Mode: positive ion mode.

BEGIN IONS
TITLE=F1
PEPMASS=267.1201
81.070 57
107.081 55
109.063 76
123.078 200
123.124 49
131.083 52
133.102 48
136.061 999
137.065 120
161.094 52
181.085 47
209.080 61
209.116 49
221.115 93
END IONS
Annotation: Tentative composition C10H15N6O3+. Observed at 14 s.
Peak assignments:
221.115 C9H13N6O+ loss of CH2O2
136.061 C5H6N5+
107.081 C3H11N2O2+
81.070 C6H9+
Chance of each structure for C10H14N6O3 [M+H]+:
2-(aminomethyl)-5-(6-aminopurin-9-yl)oxolane-3,4-diol, NCC1OC(n2cnc3c(N)ncnc32)C(O)C1O, p=0.09
2'-Amino-2'-deoxyadenosine, Nc1ncnc2c1ncn2C1OC(CO)C(O)C1N, p=0.06
other, p=0.85

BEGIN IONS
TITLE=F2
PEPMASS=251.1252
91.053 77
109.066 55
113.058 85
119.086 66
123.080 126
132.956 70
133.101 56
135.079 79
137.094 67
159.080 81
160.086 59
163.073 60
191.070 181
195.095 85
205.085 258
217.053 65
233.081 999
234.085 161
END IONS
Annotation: Losses from the precursor: C2H6O to 205.085. Fragments with one fitting formula: 109.066 C7H9O+. No confident formula. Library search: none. Observed at 15 s.

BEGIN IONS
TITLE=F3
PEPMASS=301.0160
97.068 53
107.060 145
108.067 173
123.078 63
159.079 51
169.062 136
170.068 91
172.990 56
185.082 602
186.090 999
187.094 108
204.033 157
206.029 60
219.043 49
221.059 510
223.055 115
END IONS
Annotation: Losses from the precursor: SO3 to 221.059. Tentative formulas, best first: C10H10ClN4O3S+ (82% of fragment height). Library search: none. Observed at 45 s.

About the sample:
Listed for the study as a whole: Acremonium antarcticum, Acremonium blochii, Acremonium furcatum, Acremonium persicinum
Acquired on: impact HD
Study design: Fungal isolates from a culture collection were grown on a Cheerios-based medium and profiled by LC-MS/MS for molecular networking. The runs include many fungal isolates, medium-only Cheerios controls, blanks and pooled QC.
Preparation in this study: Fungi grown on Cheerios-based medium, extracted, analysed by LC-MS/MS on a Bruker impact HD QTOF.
Medium: Cheerios-based medium
Method: LC-MS/MS, Bruker impact HD
Study: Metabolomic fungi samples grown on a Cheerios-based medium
